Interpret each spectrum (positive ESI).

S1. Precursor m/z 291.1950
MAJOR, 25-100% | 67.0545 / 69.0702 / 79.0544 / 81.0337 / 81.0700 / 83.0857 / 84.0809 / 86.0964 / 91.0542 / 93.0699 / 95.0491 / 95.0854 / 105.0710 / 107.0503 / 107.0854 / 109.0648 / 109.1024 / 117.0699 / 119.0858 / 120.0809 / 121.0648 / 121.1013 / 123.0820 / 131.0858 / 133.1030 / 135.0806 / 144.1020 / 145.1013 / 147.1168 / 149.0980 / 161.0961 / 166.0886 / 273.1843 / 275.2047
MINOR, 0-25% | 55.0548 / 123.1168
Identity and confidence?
Precursor loses H2O to 273.1843. Fragments with one fitting formula: 131.0858 C10H11+, 123.0820 C8H11O+, 119.0858 C9H11+, 109.1024 C8H13+, 86.0964 C5H12N+, 84.0809 C5H10N+, 83.0857 C6H11+, 79.0544 C6H7+, 69.0702 C5H9+, 67.0545 C5H7+, 55.0548 C4H7+. Commonly read as 86.0964 (leucine or isoleucine immonium), 84.0809 (lysine or pipecolate immonium), though other structures fit. Observed at 3.0 min.

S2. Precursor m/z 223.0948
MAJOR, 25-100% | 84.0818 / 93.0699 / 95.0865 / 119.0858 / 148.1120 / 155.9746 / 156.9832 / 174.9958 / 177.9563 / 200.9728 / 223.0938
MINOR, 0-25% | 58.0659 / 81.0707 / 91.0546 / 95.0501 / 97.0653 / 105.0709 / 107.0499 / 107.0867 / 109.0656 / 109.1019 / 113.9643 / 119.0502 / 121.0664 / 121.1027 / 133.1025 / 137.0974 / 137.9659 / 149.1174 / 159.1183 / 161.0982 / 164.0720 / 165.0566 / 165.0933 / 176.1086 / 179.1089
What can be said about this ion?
Fragments with one fitting formula: 121.1027 C9H13+, 119.0858 C9H11+, 109.1019 C8H13+, 107.0867 C8H11+, 95.0865 C7H11+, 91.0546 C7H7+, 84.0818 C5H10N+, 81.0707 C6H9+, 58.0659 C3H8N+. Commonly read as 84.0818 (lysine or pipecolate immonium), though other structures fit. Observed at 3.0 min.

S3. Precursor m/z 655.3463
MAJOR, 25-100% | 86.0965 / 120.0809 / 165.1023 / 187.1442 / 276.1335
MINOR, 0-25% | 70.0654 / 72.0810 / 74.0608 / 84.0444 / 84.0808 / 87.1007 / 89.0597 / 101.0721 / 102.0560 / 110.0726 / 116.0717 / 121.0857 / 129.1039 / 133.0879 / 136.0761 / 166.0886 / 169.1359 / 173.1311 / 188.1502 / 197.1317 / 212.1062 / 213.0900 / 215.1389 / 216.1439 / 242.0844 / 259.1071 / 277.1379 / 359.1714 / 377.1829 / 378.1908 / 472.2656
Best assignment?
C33H47N6O8+; most likely C33H46N6O8 as [M+H]+. No structure assigned. A better scan would help confirm this. Confidence 0.87. Observed at 3.0 min.
Annotated peaks: m/z 276.1335 C14H18N3O3+ | m/z 259.1071 C14H15N2O3+ | m/z 215.1389 C10H19N2O3+ | m/z 212.1062 C14H14NO+ | m/z 197.1317 C15H17+ | m/z 187.1442 C9H19N2O2+ | m/z 173.1311 C13H17+ | m/z 165.1023 C9H13N2O+ | m/z 136.0761 C8H10NO+ | m/z 129.1039 C6H13N2O+ | m/z 120.0809 C8H10N+ | m/z 101.0721 C4H9N2O+ | m/z 86.0965 C5H12N+ | m/z 84.0808 C5H10N+ | m/z 84.0444 C4H6NO+ | m/z 74.0608 C3H8NO+ | m/z 72.0810 C4H10N+ | m/z 70.0654 C4H8N+

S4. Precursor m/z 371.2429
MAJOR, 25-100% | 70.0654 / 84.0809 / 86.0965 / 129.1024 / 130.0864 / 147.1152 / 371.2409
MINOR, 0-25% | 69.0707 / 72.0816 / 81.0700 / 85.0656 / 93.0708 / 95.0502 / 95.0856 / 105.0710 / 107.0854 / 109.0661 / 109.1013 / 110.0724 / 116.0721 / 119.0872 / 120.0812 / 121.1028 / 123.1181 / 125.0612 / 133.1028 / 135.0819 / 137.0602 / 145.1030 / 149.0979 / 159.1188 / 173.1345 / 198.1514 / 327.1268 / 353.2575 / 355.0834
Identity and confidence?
Fragments with one fitting formula: 125.0612 C7H9O2+, 123.1181 C9H15+, 121.1028 C9H13+, 120.0812 C8H10N+, 116.0721 C5H10NO2+, 109.0661 C7H9O+, 93.0708 C7H9+, 86.0965 C5H12N+, 84.0809 C5H10N+, 72.0816 C4H10N+, 70.0654 C4H8N+, 69.0707 C5H9+. Commonly read as 120.0812 (phenylalanine immonium), 86.0965 (leucine or isoleucine immonium), 84.0809 (lysine or pipecolate immonium), though other structures fit. Observed at 3.0 min.

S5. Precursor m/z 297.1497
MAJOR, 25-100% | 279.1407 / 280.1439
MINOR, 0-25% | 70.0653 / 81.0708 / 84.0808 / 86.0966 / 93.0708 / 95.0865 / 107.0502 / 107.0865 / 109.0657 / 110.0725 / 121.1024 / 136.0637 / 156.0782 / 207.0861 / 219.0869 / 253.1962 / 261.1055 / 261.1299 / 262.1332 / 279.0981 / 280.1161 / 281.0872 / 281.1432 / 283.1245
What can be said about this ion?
Ion formula probably C19H21O3+. A better scan would help confirm this. Confidence 0.71. Observed at 3.0 min.
Annotated peaks: m/z 279.1407 C19H19O2+ loss of H2O | m/z 261.1299 C19H17O+ loss of 2 H2O

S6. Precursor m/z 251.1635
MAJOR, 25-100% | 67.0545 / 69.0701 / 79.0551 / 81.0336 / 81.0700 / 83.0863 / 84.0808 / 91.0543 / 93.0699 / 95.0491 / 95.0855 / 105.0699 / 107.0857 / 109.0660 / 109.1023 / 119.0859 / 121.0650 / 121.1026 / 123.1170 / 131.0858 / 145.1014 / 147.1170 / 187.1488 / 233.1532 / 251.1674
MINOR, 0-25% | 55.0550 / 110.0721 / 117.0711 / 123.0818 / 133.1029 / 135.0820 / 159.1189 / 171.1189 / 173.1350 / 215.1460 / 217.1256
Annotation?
Precursor loses H2O to 233.1532, CH2O2 + H2O to 187.1488. Fragments with one fitting formula: 145.1014 C11H13+, 131.0858 C10H11+, 123.0818 C8H11O+, 121.1026 C9H13+, 119.0859 C9H11+, 109.1023 C8H13+, 107.0857 C8H11+, 84.0808 C5H10N+, 83.0863 C6H11+, 79.0551 C6H7+, 69.0701 C5H9+, 67.0545 C5H7+, 55.0550 C4H7+. Commonly read as 84.0808 (lysine or pipecolate immonium), though other structures fit. Observed at 3.1 min.

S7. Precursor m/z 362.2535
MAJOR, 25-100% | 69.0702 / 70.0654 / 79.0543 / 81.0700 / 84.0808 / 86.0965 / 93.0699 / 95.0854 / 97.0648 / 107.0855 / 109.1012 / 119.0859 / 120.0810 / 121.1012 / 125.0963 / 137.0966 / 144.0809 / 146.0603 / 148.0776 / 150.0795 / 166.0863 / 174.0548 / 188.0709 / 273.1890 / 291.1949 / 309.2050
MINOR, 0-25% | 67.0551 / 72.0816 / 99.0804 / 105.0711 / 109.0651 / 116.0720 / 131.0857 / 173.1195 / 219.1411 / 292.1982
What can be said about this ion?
Ion formula probably C18H36NO6+. Confidence 0.90. Observed at 3.1 min.
Annotated peaks: m/z 309.2050 C18H29O4+ loss of 2 H2O + NH3 | m/z 291.1949 C18H27O3+ loss of H9NO3 | m/z 166.0863 C9H12NO2+ | m/z 137.0966 C9H13O+ | m/z 131.0857 C10H11+ | m/z 125.0963 C8H13O+ | m/z 121.1012 C9H13+ | m/z 119.0859 C9H11+ | m/z 109.1012 C8H13+ | m/z 109.0651 C7H9O+ | m/z 107.0855 C8H11+ | m/z 105.0711 C8H9+ | m/z 99.0804 C6H11O+ | m/z 97.0648 C6H9O+ | m/z 95.0854 C7H11+ | m/z 93.0699 C7H9+ | m/z 81.0700 C6H9+ | m/z 79.0543 C6H7+ | m/z 69.0702 C5H9+ | m/z 67.0551 C5H7+

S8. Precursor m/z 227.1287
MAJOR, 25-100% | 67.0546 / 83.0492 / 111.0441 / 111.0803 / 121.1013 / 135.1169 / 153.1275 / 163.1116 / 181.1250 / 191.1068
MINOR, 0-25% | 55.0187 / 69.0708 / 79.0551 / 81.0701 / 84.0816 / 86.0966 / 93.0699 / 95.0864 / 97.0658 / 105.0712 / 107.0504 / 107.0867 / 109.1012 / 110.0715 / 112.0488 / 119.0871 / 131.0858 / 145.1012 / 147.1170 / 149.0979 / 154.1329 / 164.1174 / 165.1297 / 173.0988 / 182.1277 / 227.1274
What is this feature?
Precursor loses 2 H2O to 191.1068, CH2O2 to 181.1250, CH2O2 + H2O to 163.1116, C2H2O3 to 153.1275. Fragments with one fitting formula: 107.0867 C8H11+, 95.0864 C7H11+, 86.0966 C5H12N+, 84.0816 C5H10N+, 81.0701 C6H9+, 79.0551 C6H7+, 69.0708 C5H9+, 67.0546 C5H7+, 55.0187 C3H3O+. Observed at 3.1 min.

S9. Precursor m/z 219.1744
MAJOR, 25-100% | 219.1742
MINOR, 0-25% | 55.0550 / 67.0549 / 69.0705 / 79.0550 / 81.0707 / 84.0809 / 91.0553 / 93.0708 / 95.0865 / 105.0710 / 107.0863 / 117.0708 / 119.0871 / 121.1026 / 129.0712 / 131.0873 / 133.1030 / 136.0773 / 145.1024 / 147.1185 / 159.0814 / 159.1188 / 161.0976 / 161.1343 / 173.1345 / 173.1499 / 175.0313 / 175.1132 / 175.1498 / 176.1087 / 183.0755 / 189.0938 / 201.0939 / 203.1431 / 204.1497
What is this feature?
Fragments with one fitting formula: 121.1026 C9H13+, 107.0863 C8H11+, 95.0865 C7H11+, 93.0708 C7H9+, 81.0707 C6H9+, 69.0705 C5H9+, 67.0549 C5H7+, 55.0550 C4H7+. Observed at 3.1 min.

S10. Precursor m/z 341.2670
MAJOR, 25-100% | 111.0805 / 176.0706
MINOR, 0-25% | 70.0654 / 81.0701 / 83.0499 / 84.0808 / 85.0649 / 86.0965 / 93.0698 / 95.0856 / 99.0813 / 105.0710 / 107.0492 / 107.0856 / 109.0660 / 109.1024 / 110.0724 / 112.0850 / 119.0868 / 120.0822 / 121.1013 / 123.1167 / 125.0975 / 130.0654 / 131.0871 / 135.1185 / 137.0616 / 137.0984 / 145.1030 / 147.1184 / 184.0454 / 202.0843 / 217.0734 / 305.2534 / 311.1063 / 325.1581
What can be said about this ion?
Fragments with one fitting formula: 135.1185 C10H15+, 130.0654 C9H8N+, 125.0975 C8H13O+, 109.1024 C8H13+, 109.0660 C7H9O+, 86.0965 C5H12N+, 84.0808 C5H10N+, 81.0701 C6H9+, 70.0654 C4H8N+. Commonly read as 130.0654 (indole methylene), 86.0965 (leucine or isoleucine immonium), though other structures fit. Observed at 3.1 min.

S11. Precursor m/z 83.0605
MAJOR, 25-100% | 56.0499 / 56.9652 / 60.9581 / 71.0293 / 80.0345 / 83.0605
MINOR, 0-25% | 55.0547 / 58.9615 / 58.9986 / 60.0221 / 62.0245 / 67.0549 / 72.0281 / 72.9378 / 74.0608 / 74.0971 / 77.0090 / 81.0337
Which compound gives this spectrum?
Ion formula C4H7N2+; adduct and structure open. A better scan would help confirm this. Much of the strong signal is not assigned to this ion. Observed at 3.1 min.

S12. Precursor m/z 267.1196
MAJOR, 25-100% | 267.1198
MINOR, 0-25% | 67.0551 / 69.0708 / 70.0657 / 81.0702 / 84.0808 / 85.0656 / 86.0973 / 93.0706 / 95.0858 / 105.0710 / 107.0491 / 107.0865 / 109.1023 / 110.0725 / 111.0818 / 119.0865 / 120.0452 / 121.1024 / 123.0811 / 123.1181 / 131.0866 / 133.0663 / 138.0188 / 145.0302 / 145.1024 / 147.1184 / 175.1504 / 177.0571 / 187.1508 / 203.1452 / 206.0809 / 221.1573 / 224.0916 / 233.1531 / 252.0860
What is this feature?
Fragments with one fitting formula: 123.1181 C9H15+, 121.1024 C9H13+, 111.0818 C7H11O+, 109.1023 C8H13+, 107.0865 C8H11+, 95.0858 C7H11+, 93.0706 C7H9+, 86.0973 C5H12N+, 84.0808 C5H10N+, 81.0702 C6H9+, 70.0657 C4H8N+, 69.0708 C5H9+, 67.0551 C5H7+. Commonly read as 86.0973 (leucine or isoleucine immonium), 84.0808 (lysine or pipecolate immonium), though other structures fit. Observed at 3.1 min.

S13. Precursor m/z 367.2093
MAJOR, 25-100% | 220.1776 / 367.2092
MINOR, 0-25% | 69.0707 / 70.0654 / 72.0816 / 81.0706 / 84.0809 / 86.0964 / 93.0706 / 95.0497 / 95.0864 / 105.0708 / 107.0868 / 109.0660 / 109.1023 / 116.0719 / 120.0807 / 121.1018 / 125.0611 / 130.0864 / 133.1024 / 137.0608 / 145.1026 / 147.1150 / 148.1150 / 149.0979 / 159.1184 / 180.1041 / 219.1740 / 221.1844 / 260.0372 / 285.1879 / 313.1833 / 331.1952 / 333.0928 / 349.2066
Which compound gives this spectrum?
Fragments with one fitting formula: 125.0611 C7H9O2+, 121.1018 C9H13+, 116.0719 C5H10NO2+, 109.1023 C8H13+, 107.0868 C8H11+, 95.0864 C7H11+, 93.0706 C7H9+, 86.0964 C5H12N+, 84.0809 C5H10N+, 81.0706 C6H9+, 72.0816 C4H10N+, 70.0654 C4H8N+, 69.0707 C5H9+. Commonly read as 86.0964 (leucine or isoleucine immonium), 84.0809 (lysine or pipecolate immonium), 70.0654 (proline immonium), though other structures fit. Observed at 3.1 min.

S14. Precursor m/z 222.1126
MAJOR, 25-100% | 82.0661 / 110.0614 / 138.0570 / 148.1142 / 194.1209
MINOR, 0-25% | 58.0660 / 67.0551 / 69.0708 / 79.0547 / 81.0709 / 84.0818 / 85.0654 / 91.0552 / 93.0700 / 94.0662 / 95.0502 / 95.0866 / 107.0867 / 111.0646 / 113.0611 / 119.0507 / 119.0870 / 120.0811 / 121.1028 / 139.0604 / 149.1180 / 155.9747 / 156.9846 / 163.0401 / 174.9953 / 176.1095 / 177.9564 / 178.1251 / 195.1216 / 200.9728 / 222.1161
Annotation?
Ion formula C12H16NO3+; adduct and structure open. A better scan would help confirm this. Observed at 3.1 min.

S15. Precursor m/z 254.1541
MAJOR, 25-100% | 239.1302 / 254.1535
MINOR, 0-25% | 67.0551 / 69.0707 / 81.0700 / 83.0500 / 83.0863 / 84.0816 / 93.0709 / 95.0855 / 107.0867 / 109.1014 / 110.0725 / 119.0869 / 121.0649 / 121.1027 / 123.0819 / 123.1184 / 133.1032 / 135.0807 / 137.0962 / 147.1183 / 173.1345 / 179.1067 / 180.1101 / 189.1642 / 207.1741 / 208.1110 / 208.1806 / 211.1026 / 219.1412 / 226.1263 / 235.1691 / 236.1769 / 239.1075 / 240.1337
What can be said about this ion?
Ion formula probably C17H20NO+. Confidence 0.74. Observed at 3.1 min.
Annotated peaks: m/z 254.1535 C17H20NO+ precursor | m/z 137.0962 C9H13O+ | m/z 135.0807 C9H11O+ | m/z 123.1184 C9H15+ | m/z 121.0649 C8H9O+ | m/z 119.0869 C9H11+ | m/z 109.1014 C8H13+ | m/z 107.0867 C8H11+ | m/z 95.0855 C7H11+ | m/z 84.0816 C5H10N+ | m/z 81.0700 C6H9+

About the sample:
Organism or sample type: Mus musculus
MS platform: Q-Exactive
Preparation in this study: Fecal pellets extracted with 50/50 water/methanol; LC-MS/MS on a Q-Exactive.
Genotype: LDLR knockout
Time: collection 1
Treatment: room air control
Extract: 50/50 water/methanol
Material: feces
Latitude and longitude as deposited: 32.84 N, 117.26 W
Medium: high-fat diet
Cage: 11
Setting: On counter
Dose: 4 weeks
Dataset: Mouse Fecal Metabolites
